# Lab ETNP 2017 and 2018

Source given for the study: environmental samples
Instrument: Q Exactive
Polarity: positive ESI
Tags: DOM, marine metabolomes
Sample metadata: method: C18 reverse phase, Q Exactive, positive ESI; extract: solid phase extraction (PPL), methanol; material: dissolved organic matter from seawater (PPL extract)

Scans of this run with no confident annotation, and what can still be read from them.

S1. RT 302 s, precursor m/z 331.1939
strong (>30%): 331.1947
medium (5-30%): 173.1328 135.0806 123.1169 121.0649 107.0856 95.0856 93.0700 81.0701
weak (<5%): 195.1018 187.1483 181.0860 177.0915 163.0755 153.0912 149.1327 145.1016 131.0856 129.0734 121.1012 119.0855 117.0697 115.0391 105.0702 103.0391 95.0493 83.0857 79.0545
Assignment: Tentative formulas, best first: C17H31O4S+ (100% of fragment height). Top candidate: [M+H]+ of C17H30O4S. If C17H31O4S+: fragment formulas: 195.1018 C11H15O3+, 187.1483 C14H19+, 181.0860 C10H13O3+, 177.0915 C11H13O2+, 173.1328 C13H17+, 163.0755 C10H11O2+, 153.0912 C9H13O2+, 149.1327 C11H17+, 145.1016 C11H13+, 135.0806 C9H11O+, 131.0856 C10H11+, 129.0734 C7H13S+, 123.1169 C9H15+, 121.1012 C9H13+, 121.0649 C8H9O+, 119.0855 C9H11+, 117.0697 C9H9+, 115.0391 C5H7O3+, 107.0856 C8H11+, 105.0702 C8H9+, 103.0391 C4H7O3+, 95.0856 C7H11+, 95.0493 C6H7O+, 93.0700 C7H9+, 83.0857 C6H11+, 81.0701 C6H9+, 79.0545 C6H7+.

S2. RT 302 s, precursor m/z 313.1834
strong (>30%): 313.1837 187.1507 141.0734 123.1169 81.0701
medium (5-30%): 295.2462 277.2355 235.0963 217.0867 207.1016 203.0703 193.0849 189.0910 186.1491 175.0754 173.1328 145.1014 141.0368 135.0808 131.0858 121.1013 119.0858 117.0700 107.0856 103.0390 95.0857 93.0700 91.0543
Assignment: Small ions: 135.0808 C9H11O+, 123.1169 C9H15+, 121.1013 C9H13+, 119.0858 C9H11+, 107.0856 C8H11+, 103.0390 C4H7O3+, 95.0857 C7H11+, 93.0700 C7H9+, 91.0543 C7H7+, 81.0701 C6H9+. Tentative formulas, best first: C17H29O3S+ (64% of fragment height).

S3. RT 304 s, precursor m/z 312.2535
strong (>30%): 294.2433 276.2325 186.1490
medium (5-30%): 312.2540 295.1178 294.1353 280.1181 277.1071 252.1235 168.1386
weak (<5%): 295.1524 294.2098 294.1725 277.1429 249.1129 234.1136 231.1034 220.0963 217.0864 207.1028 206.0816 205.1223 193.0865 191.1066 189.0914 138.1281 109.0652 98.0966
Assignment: Likely formula C18H33NO3 ([M+H]+, ion C18H34NO3+). A better scan would help confirm this. (p = 0.72).
Annotated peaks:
- 138.1281: C9H16N+
- 168.1386: C10H18NO+
- 186.1490: C10H20NO2+
- 276.2325: C18H30NO+ (2 H2O lost)
- 294.2433: C18H32NO2+ (H2O lost)
- 312.2540: C18H34NO3+ precursor

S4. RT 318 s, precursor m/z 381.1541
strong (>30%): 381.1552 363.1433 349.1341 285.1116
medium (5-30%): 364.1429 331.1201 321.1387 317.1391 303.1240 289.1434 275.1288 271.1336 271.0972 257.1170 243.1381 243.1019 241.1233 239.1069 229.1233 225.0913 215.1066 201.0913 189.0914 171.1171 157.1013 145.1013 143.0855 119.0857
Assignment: Likely formula C19H24O8 ([M+H]+, ion C19H25O8+). (p = 0.89).
Annotated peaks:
- 119.0857: C9H11+
- 143.0855: C11H11+
- 145.1013: C11H13+
- 157.1013: C12H13+
- 171.1171: C13H15+
- 189.0914: C12H13O2+
- 201.0913: C13H13O2+
- 215.1066: C14H15O2+
- 229.1233: C15H17O2+
- 239.1069: C16H15O2+
- 241.1233: C16H17O2+
- 243.1019: C15H15O3+
- 243.1381: C16H19O2+
- 257.1170: C16H17O3+
- 271.0972: C16H15O4+
- 271.1336: C17H19O3+
- 275.1288: C16H19O4+
- 285.1116: C17H17O4+ (C2H8O4 lost)
- 289.1434: C17H21O4+ (C2H4O4 lost)
- 303.1240: C17H19O5+ (C2H6O3 lost)
- 317.1391: C18H21O5+ (CH2O2 + H2O lost)
- 363.1433: C19H23O7+ (H2O lost)
- 381.1552: C19H25O8+ precursor

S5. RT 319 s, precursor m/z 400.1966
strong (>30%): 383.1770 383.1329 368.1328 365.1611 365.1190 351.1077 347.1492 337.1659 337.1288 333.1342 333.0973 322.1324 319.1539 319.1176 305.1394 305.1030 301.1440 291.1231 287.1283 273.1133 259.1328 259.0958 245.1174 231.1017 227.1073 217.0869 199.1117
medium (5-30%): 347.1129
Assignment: Ion formula C19H30NO8+; adduct and structure open. (p = 0.99).
Annotated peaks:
- 199.1117: C14H15O+
- 217.0869: C13H13O3+
- 259.1328: C16H19O3+
- 273.1133: C16H17O4+
- 287.1283: C17H19O4+
- 291.1231: C16H19O5+
- 301.1440: C18H21O4+ (CH9NO4 lost)
- 305.1030: C16H17O6+ (C3H13NO2 lost)
- 305.1394: C17H21O5+ (C2H9NO3 lost)
- 319.1176: C17H19O6+ (C2H11NO2 lost)
- 319.1539: C18H23O5+ (CH7NO3 lost)
- 333.1342: C18H21O6+ (CH9NO2 lost)
- 337.1288: C17H21O7+ (C2H9NO lost)
- 337.1659: C18H25O6+ (CH5NO2 lost)
- 347.1492: C19H23O6+ (2 H2O + NH3 lost)

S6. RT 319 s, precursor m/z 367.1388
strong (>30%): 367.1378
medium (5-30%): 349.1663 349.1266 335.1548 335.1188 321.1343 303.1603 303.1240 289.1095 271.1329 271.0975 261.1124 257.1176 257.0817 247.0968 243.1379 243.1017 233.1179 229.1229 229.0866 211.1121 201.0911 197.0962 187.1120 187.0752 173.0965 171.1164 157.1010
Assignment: Likely formula C18H22O8 ([M+H]+, ion C18H23O8+). (p = 0.84).
Annotated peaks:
- 157.1010: C12H13+
- 171.1164: C13H15+
- 173.0965: C12H13O+
- 187.0752: C12H11O2+
- 187.1120: C13H15O+
- 197.0962: C14H13O+
- 201.0911: C13H13O2+
- 211.1121: C15H15O+
- 229.0866: C14H13O3+
- 229.1229: C15H17O2+
- 233.1179: C14H17O3+
- 243.1017: C15H15O3+
- 243.1379: C16H19O2+
- 247.0968: C14H15O4+
- 257.0817: C15H13O4+
- 257.1176: C16H17O3+
- 261.1124: C15H17O4+
- 271.0975: C16H15O4+ (C2H8O4 lost)
- 271.1329: C17H19O3+ (CH4O5 lost)
- 303.1240: C17H19O5+ (CH2O2 + H2O lost)
- 321.1343: C17H21O6+ (CH2O2 lost)
- 367.1378: C18H23O8+ precursor

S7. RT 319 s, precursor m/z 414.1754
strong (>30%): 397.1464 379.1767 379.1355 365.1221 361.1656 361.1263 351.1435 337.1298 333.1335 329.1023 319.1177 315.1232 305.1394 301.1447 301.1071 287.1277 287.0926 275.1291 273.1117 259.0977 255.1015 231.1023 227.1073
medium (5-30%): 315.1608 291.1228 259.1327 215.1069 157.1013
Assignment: Likely formula C19H24O9 ([M+NH4]+, ion C19H28NO9+). (p = 0.97).
Annotated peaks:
- 157.1013: C12H13+
- 215.1069: C14H15O2+
- 227.1073: C15H15O2+
- 231.1023: C14H15O3+
- 255.1015: C16H15O3+
- 259.1327: C16H19O3+
- 273.1117: C16H17O4+
- 287.0926: C16H15O5+
- 287.1277: C17H19O4+
- 291.1228: C16H19O5+
- 301.1071: C17H17O5+
- 301.1447: C18H21O4+
- 305.1394: C17H21O5+
- 315.1232: C18H19O5+ (CH9NO4 lost)
- 319.1177: C17H19O6+ (C2H9NO3 lost)
- 329.1023: C18H17O6+ (CH11NO3 lost)
- 333.1335: C18H21O6+ (CH7NO3 lost)
- 351.1435: C18H23O7+ (CH5NO2 lost)
- 365.1221: C18H21O8+ (CH7NO lost)

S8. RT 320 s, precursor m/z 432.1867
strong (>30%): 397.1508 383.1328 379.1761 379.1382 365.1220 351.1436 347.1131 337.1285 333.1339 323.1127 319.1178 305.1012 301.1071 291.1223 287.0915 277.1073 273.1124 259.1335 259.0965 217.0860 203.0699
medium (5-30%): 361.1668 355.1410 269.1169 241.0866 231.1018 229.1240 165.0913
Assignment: Likely metal adduct ion. (p = 0.57)

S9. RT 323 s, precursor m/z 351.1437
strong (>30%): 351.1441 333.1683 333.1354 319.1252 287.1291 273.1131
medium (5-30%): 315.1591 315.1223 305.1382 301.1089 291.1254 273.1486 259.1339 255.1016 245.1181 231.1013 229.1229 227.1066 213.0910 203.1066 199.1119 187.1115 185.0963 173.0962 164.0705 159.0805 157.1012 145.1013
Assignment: Best ion formula, uncertain: C18H23O7+. (p = 0.87).
Annotated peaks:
- 145.1013: C11H13+
- 157.1012: C12H13+
- 159.0805: C11H11O+
- 173.0962: C12H13O+
- 185.0963: C13H13O+
- 187.1115: C13H15O+
- 199.1119: C14H15O+
- 203.1066: C13H15O2+
- 213.0910: C14H13O2+
- 227.1066: C15H15O2+
- 229.1229: C15H17O2+
- 231.1013: C14H15O3+
- 245.1181: C15H17O3+
- 255.1016: C16H15O3+ (C2H8O4 lost)
- 259.1339: C16H19O3+ (C2H4O4 lost)
- 273.1131: C16H17O4+ (C2H6O3 lost)
- 273.1486: C17H21O3+ (CH2O4 lost)
- 305.1382: C17H21O5+ (CH2O2 lost)
- 315.1223: C18H19O5+ (2 H2O lost)
- 351.1441: C18H23O7+ precursor

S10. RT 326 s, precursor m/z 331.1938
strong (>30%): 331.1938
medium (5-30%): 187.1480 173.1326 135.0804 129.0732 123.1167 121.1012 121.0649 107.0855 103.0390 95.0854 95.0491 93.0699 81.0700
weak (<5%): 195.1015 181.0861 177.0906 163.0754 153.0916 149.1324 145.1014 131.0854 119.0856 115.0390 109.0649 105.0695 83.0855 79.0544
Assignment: Tentative formulas, best first: C17H31O4S+ (100% of fragment height). Top candidate: [M+H]+ of C17H30O4S. If C17H31O4S+: assigned ions: 195.1015 C11H15O3+, 187.1480 C14H19+, 181.0861 C10H13O3+, 177.0906 C11H13O2+, 173.1326 C13H17+, 163.0754 C10H11O2+, 153.0916 C9H13O2+, 149.1324 C11H17+, 145.1014 C11H13+, 135.0804 C9H11O+, 131.0854 C10H11+, 129.0732 C7H13S+, 123.1167 C9H15+, 121.1012 C9H13+, 121.0649 C8H9O+, 119.0856 C9H11+, 115.0390 C5H7O3+, 109.0649 C7H9O+, 107.0855 C8H11+, 105.0695 C8H9+, 103.0390 C4H7O3+, 95.0854 C7H11+, 95.0491 C6H7O+, 93.0699 C7H9+, 83.0855 C6H11+, 81.0700 C6H9+, 79.0544 C6H7+.

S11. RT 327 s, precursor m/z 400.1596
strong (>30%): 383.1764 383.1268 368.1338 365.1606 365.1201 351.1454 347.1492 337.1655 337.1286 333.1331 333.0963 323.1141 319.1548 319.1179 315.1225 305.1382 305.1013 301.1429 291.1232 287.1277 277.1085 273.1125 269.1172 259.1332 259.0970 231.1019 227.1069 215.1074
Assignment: Ion formula C18H26NO9+; adduct and structure open. (p = 1.00).
Annotated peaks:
- 215.1074: C14H15O2+
- 227.1069: C15H15O2+
- 231.1019: C14H15O3+
- 259.0970: C15H15O4+
- 259.1332: C16H19O3+
- 269.1172: C17H17O3+
- 273.1125: C16H17O4+
- 287.1277: C17H19O4+
- 291.1232: C16H19O5+
- 305.1013: C16H17O6+ (C2H9NO3 lost)
- 305.1382: C17H21O5+ (CH5NO4 lost)
- 319.1179: C17H19O6+ (CH7NO3 lost)
- 333.0963: C17H17O7+ (CH9NO2 lost)
- 337.1286: C17H21O7+ (CH5NO2 lost)
- 368.1338: C17H22NO8+ (CH4O lost)

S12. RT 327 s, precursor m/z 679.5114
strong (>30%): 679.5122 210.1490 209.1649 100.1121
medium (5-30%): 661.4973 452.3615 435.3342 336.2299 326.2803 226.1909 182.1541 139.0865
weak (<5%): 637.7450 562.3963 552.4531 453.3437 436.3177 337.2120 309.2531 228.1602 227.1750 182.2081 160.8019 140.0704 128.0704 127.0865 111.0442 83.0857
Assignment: [M+H]+ of C36H66N6O6; a weak lead is O=C1CCCCC(=O)NCCCCCCNC(=O)CCCCC(=O)NCCCCCCNC(=O)CCCCC(=O)NCCCCCCN1 or something close to it. Likely class: Lactams. (p = 0.51).
Annotated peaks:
- 83.0857: C6H11+
- 100.1121: C6H14N+
- 111.0442: C6H7O2+
- 127.0865: C6H11N2O+
- 128.0704: C6H10NO2+
- 139.0865: C7H11N2O+
- 140.0704: C7H10NO2+
- 182.1541: C11H20NO+
- 209.1649: C12H21N2O+
- 210.1490: C12H20NO2+
- 226.1909: C12H24N3O+
- 227.1750: C12H23N2O2+
- 228.1602: C12H22NO3+
- 309.2531: C18H33N2O2+
- 326.2803: C18H36N3O2+
- 337.2120: C18H29N2O4+
- 435.3342: C24H43N4O3+
- 436.3177: C24H42N3O4+
- 453.3437: C24H45N4O4+
- 552.4531: C35H58N3O2+
- 562.3963: C30H52N5O5+
- 679.5122: C36H67N6O6+ precursor
Chance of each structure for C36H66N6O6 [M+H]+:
- O=C1CCCCC(=O)NCCCCCCNC(=O)CCCCC(=O)NCCCCCCNC(=O)CCCCC(=O)NCCCCCCN1 (0.35)
- none of these (0.65)

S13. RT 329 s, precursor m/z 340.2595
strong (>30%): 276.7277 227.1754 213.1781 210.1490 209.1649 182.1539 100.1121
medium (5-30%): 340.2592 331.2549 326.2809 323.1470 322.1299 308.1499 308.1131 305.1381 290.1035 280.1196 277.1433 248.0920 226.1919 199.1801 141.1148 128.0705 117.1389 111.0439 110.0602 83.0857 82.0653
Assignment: Best ion formula, uncertain: C18H34N3O3+. (p = 0.50).
Annotated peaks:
- 82.0653: C5H8N+
- 83.0857: C6H11+
- 100.1121: C6H14N+
- 110.0602: C6H8NO+
- 111.0439: C6H7O2+
- 117.1389: C6H17N2+
- 128.0705: C6H10NO2+
- 182.1539: C11H20NO+
- 199.1801: C11H23N2O+
- 209.1649: C12H21N2O+
- 210.1490: C12H20NO2+
- 226.1919: C12H24N3O+
- 227.1754: C12H23N2O2+
- 340.2592: C18H34N3O3+ precursor

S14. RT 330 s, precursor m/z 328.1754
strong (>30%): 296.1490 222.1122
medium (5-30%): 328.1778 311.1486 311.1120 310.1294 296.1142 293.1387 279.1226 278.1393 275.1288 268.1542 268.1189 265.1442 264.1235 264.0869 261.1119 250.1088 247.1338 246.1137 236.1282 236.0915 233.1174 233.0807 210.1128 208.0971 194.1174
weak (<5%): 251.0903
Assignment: Likely formula C16H25NO6 ([M+H]+, ion C16H26NO6+). (p = 0.88).
Annotated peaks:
- 194.1174: C11H16NO2+
- 208.0971: C11H14NO3+
- 210.1128: C11H16NO3+
- 222.1122: C12H16NO3+
- 233.0807: C13H13O4+ (C3H13NO2 lost)
- 233.1174: C14H17O3+ (C2H9NO3 lost)
- 236.1282: C13H18NO3+ (C3H8O3 lost)
- 247.1338: C15H19O3+ (CH7NO3 lost)
- 261.1119: C15H17O4+ (CH9NO2 lost)
- 264.1235: C14H18NO4+ (C2H8O2 lost)
- 265.1442: C15H21O4+ (CH5NO2 lost)
- 268.1189: C13H18NO5+ (C3H8O lost)
- 268.1542: C14H22NO4+ (C2H4O2 lost)
- 275.1288: C16H19O4+ (2 H2O + NH3 lost)
- 278.1393: C15H20NO4+ (CH6O2 lost)
- 279.1226: C15H19O5+ (CH7NO lost)
- 293.1387: C16H21O5+ (H2O + NH3 lost)
- 296.1490: C15H22NO5+ (CH4O lost)
- 311.1486: C16H23O6+ (NH3 lost)
- 328.1778: C16H26NO6+ precursor

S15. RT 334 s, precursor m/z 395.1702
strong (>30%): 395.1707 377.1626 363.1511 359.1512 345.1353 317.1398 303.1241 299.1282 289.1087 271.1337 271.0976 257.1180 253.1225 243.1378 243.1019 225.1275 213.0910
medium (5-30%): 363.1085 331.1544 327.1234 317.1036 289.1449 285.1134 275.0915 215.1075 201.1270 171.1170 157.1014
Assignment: Likely formula C20H26O8 ([M+H]+, ion C20H27O8+). (p = 0.93).
Annotated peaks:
- 157.1014: C12H13+
- 171.1170: C13H15+
- 201.1270: C14H17O+
- 213.0910: C14H13O2+
- 215.1075: C14H15O2+
- 225.1275: C16H17O+
- 243.1019: C15H15O3+
- 243.1378: C16H19O2+
- 253.1225: C17H17O2+
- 257.1180: C16H17O3+
- 271.1337: C17H19O3+
- 275.0915: C15H15O5+
- 285.1134: C17H17O4+
- 299.1282: C18H19O4+ (C2H8O4 lost)
- 327.1234: C19H19O5+ (CH8O3 lost)
- 331.1544: C19H23O5+ (CH2O2 + H2O lost)
- 395.1707: C20H27O8+ precursor

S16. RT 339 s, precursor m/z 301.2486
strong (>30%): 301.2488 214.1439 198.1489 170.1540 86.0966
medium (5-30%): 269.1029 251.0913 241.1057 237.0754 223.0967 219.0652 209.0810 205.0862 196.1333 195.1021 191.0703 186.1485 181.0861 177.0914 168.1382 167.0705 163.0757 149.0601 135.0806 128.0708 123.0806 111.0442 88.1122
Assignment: Likely formula C16H32N2O3 ([M+H]+, ion C16H33N2O3+). Likely class: Fatty Acyls. A better scan would help confirm this. (p = 0.92).
Annotated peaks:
- 86.0966: C5H12N+
- 88.1122: C5H14N+
- 111.0442: C6H7O2+
- 123.0806: C8H11O+
- 128.0708: C6H10NO2+
- 135.0806: C9H11O+
- 149.0601: C9H9O2+
- 163.0757: C10H11O2+
- 168.1382: C10H18NO+
- 170.1540: C10H20NO+
- 186.1485: C10H20NO2+
- 198.1489: C11H20NO2+
- 214.1439: C11H20NO3+ (C5H13N lost)
- 301.2488: C16H33N2O3+ precursor
Chance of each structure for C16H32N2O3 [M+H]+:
- CCCCCNC(=O)CCCCC(=O)NCCCCCO (in silico) (0.16)
- none of these (0.84)

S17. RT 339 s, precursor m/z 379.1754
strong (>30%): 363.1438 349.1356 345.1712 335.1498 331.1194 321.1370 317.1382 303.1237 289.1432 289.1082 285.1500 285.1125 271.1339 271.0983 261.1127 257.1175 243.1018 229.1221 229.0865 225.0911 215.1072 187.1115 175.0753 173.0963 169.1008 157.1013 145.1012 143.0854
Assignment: Likely formula C20H26O7 ([M+H]+, ion C20H27O7+). (p = 0.84).
Annotated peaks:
- 143.0854: C11H11+
- 145.1012: C11H13+
- 157.1013: C12H13+
- 169.1008: C13H13+
- 173.0963: C12H13O+
- 175.0753: C11H11O2+
- 187.1115: C13H15O+
- 215.1072: C14H15O2+
- 229.0865: C14H13O3+
- 229.1221: C15H17O2+
- 243.1018: C15H15O3+
- 257.1175: C16H17O3+
- 261.1127: C15H17O4+
- 271.1339: C17H19O3+
- 285.1125: C17H17O4+ (C3H10O3 lost)
- 289.1082: C16H17O5+ (C4H10O2 lost)
- 289.1432: C17H21O4+ (C3H6O3 lost)
- 303.1237: C17H19O5+ (C3H8O2 lost)
- 317.1382: C18H21O5+ (C2H6O2 lost)
- 335.1498: C18H23O6+ (C2H4O lost)
- 363.1438: C19H23O7+ (CH4 lost)

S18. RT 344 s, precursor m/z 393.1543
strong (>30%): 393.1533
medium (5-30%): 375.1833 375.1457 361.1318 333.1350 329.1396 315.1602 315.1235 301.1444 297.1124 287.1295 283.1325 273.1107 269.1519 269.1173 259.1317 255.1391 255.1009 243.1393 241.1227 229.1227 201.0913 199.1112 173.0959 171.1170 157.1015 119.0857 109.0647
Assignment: Likely formula C20H24O8 ([M+H]+, ion C20H25O8+). (p = 0.72).
Annotated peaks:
- 109.0647: C7H9O+
- 119.0857: C9H11+
- 157.1015: C12H13+
- 171.1170: C13H15+
- 173.0959: C12H13O+
- 199.1112: C14H15O+
- 201.0913: C13H13O2+
- 229.1227: C15H17O2+
- 241.1227: C16H17O2+
- 255.1009: C16H15O3+
- 255.1391: C17H19O2+
- 269.1173: C17H17O3+
- 283.1325: C18H19O3+
- 297.1124: C18H17O4+ (C2H8O4 lost)
- 301.1444: C18H21O4+ (C2H4O4 lost)
- 315.1235: C18H19O5+ (C2H6O3 lost)
- 315.1602: C19H23O4+ (CH2O4 lost)
- 329.1396: C19H21O5+ (CH2O2 + H2O lost)
- 393.1533: C20H25O8+ precursor

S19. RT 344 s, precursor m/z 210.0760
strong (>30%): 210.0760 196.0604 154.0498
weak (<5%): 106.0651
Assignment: Likely formula C10H11NO4 ([M+H]+, ion C10H12NO4+). (p = 0.78).
Annotated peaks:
- 154.0498: C7H8NO3+ (C3H4O lost)
- 196.0604: C9H10NO4+ (CH2 lost)
- 210.0760: C10H12NO4+ precursor
